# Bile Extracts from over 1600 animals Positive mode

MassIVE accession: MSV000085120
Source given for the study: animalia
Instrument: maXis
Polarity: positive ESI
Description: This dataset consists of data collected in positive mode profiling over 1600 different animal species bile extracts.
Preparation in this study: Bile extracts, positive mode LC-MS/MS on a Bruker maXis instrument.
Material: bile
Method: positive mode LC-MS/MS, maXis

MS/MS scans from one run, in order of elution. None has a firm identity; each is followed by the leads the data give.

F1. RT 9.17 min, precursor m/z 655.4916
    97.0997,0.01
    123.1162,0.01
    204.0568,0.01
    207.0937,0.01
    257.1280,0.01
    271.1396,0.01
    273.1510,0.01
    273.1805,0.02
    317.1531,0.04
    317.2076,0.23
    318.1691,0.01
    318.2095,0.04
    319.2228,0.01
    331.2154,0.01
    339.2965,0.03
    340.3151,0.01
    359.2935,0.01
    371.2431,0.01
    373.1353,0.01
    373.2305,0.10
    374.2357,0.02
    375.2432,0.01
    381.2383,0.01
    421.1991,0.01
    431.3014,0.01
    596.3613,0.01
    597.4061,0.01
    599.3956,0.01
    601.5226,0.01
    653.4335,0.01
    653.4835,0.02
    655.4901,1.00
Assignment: Tentative composition C39H68NaO6+.

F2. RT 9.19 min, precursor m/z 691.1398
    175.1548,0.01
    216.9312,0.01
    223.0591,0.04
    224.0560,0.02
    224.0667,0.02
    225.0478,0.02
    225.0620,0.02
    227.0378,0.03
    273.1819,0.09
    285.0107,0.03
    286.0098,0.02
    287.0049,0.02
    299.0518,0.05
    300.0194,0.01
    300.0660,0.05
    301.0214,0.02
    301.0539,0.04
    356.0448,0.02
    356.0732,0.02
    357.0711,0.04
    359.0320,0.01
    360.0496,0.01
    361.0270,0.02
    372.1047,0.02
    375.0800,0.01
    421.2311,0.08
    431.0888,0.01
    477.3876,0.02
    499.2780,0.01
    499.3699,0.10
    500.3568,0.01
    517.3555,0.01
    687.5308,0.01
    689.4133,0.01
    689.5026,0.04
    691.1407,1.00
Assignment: Reads as inorganic or metal-containing ion. This scan alone may not settle the call. Confidence 0.70.

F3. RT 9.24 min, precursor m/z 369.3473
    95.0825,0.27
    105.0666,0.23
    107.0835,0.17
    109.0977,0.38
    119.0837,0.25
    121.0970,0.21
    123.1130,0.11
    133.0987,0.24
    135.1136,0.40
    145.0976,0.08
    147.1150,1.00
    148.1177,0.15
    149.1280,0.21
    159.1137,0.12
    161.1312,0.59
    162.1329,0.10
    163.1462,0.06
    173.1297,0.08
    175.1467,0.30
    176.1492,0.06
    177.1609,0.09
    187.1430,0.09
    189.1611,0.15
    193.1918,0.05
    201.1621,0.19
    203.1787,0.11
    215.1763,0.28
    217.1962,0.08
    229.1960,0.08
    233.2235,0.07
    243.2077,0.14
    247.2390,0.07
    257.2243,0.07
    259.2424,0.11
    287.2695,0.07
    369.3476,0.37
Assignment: Fragments: 175.1467 C13H19+, 161.1312 C12H17+, 147.1150 C11H15+. [M+H-2H2O]+ of C27H48O2; a weak lead is 5beta-cholestane-3alpha,7alpha-diol, CC(C)CCCC(C)C1CCC2C3C(O)CC4CC(O)CCC4(C)C3CCC12C or something close to it. Likely class: Steroids and steroid derivatives. Confidence 0.51.
Possible structures for C27H48O2 [M+H-2H2O]+ (probability): 5-beta-cholestan-3-beta,6-beta-diol, CC(C)CCCC(C)C1CCC2C3CC(O)C4CC(O)CCC4(C)C3CCC12C 0.13; CC(C)CCCC(C)C1CCC2C3CCC4CC(O)CC(O)C4(C)C3CCC12C 0.06; 5beta-cholestane-3alpha,7alpha-diol, CC(C)CCCC(C)C1CCC2C3C(O)CC4CC(O)CCC4(C)C3CCC12C 0.05; 5alpha-Hydroxycholesterol, CC(C)CCCC(C)C1CCC2C3CCC4(O)CC(O)CCC4(C)C3CCC12C 0.05; something else 0.71

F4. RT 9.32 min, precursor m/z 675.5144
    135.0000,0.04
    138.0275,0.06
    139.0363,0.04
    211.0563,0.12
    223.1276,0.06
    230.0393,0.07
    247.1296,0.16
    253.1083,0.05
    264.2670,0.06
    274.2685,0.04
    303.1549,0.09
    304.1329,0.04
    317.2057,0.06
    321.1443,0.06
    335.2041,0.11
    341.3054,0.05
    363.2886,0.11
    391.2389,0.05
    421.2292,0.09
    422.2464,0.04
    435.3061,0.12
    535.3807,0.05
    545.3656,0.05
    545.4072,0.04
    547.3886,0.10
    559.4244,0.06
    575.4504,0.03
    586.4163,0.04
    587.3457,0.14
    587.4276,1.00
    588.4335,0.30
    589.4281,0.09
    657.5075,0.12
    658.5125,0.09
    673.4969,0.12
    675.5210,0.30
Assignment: Tentative composition C39H72NaO7+. Another ion of the same compound would help confirm this. Confidence 0.65.

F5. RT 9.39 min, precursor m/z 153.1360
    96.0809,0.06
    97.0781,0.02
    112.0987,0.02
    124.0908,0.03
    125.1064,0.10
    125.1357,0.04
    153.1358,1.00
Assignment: Low-mass fragments fit 125.1064 C7H13N2+. No confident formula. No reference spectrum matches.

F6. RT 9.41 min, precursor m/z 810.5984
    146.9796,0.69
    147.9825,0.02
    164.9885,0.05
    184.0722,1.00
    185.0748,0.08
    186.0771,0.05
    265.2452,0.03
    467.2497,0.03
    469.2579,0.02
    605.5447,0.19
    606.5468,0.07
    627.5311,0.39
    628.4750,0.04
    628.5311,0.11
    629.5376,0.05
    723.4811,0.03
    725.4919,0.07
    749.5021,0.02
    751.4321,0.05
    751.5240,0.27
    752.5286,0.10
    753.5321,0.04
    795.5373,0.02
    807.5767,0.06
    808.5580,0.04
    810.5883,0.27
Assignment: Neutral losses: C3H9N to 751.5240. Probably PC 38:4, C46H84NO8P, as [M+H]+. This scan alone may not settle the call. Confidence 0.85.

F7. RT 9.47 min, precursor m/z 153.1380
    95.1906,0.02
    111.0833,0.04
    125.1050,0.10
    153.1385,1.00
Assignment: Ion formula C9H17N2+; adduct and structure open. Likely class: Azepanes. This scan alone may not settle the call. Confidence 0.98.

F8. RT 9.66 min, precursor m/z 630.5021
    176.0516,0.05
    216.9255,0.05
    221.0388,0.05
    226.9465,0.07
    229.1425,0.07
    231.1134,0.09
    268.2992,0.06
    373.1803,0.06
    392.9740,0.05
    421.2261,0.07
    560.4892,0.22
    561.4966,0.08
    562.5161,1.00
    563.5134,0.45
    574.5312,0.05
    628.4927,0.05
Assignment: Reads as inorganic or metal-containing ion. Confidence 0.80.

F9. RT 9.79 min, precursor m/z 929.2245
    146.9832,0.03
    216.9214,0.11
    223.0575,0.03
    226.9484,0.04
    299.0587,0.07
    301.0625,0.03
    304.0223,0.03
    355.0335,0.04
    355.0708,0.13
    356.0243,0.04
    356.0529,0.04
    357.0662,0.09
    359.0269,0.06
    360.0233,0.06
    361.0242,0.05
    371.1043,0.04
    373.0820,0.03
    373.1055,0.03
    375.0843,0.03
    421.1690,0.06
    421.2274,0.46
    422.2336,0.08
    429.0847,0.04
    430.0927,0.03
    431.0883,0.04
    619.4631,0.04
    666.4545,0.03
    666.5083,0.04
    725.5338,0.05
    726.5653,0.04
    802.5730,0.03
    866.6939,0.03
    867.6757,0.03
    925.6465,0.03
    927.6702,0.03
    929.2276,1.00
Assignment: Reads as siloxane background ion. This scan alone may not settle the call. Confidence 0.93.

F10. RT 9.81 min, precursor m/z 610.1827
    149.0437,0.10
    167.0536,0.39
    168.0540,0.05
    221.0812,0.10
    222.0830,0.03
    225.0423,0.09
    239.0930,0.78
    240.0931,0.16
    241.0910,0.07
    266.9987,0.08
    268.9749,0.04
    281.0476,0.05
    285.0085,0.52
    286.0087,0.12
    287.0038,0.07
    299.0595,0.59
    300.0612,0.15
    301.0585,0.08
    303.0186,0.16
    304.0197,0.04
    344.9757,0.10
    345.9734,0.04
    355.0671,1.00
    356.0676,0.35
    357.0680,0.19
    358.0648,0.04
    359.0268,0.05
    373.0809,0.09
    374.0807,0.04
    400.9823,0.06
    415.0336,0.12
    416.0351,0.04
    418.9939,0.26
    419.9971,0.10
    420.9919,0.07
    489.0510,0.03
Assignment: Reads as siloxane background ion. This scan alone may not settle the call. Confidence 0.93.

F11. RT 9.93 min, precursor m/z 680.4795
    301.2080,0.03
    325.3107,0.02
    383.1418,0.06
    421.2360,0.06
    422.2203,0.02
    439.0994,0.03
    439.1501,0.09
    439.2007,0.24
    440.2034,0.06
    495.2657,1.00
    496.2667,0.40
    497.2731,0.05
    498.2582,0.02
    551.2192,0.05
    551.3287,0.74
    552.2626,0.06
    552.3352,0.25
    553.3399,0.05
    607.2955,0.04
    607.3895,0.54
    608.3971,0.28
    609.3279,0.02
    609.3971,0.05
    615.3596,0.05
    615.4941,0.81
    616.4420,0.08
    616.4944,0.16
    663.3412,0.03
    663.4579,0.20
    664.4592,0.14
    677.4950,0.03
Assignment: Likely Tris(2,4-di-tert-butylphenyl)phosphate, CC(C)(C)c1ccc(OP(=O)(Oc2ccc(C(C)(C)C)cc2C(C)(C)C)Oc2ccc(C(C)(C)C)cc2C(C)(C)C)c(C(C)(C)C)c1 (C42H63O4P, [M+NH4]+). Likely class: Organic phosphoric acids and derivatives. This scan alone may not settle the call. Confidence 0.75.
Possible structures for C42H63O4P [M+NH4]+ (probability): Tris(2,4-di-tert-butylphenyl)phosphate, CC(C)(C)c1ccc(OP(=O)(Oc2ccc(C(C)(C)C)cc2C(C)(C)C)Oc2ccc(C(C)(C)C)cc2C(C)(C)C)c(C(C)(C)C)c1 0.75; something else 0.25

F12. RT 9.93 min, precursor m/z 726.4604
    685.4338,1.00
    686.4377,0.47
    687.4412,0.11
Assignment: Tentative composition C32H74NO12P2+. Another ion of the same compound would help confirm this.

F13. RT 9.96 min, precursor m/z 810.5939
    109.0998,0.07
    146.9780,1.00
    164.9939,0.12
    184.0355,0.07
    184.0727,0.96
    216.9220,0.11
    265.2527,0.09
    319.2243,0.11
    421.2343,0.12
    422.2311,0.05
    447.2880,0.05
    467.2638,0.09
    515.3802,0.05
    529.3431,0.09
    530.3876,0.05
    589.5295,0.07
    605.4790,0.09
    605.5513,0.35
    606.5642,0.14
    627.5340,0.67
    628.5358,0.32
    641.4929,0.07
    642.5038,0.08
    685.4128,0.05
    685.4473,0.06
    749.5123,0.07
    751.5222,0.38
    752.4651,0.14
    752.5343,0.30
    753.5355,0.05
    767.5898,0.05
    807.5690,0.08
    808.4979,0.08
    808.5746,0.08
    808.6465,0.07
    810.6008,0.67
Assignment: Neutral losses: C3H9N to 751.5222. Fragment formulas: 751.5222 C43H76O8P+, 627.5340 C41H71O4+, 605.5513 C39H73O4+, 164.9939 C4H6O5P+. Ion formula C46H85NO8P+; adduct and structure open. Likely class: Glycerophospholipids. Confidence 0.96.

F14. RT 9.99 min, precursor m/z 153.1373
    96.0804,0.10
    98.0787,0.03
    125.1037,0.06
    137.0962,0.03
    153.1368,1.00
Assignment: Tentative composition C9H17N2+.

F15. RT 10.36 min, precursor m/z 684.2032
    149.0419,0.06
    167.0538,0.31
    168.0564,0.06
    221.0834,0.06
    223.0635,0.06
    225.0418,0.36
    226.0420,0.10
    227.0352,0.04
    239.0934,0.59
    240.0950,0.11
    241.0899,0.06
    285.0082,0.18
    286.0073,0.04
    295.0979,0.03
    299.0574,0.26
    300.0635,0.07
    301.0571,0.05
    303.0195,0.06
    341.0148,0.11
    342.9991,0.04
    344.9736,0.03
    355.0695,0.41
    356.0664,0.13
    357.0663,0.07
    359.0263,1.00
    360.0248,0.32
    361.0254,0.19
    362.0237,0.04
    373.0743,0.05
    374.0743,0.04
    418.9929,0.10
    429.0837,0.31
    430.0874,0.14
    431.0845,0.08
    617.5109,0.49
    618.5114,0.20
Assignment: Reads as siloxane background ion. Confidence 0.95.

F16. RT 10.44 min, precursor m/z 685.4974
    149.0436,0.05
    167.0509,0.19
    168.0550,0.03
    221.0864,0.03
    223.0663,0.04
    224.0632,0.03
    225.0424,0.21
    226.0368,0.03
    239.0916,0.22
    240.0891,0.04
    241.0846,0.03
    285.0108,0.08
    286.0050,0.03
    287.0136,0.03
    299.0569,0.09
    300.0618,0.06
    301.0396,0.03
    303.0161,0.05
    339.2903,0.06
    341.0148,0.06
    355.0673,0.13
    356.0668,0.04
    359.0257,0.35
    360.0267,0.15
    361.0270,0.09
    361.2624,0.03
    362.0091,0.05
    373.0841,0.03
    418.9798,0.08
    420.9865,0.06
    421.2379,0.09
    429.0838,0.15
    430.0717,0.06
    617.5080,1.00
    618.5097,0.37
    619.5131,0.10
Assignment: Reads as siloxane background ion. This scan alone may not settle the call. Confidence 0.93.
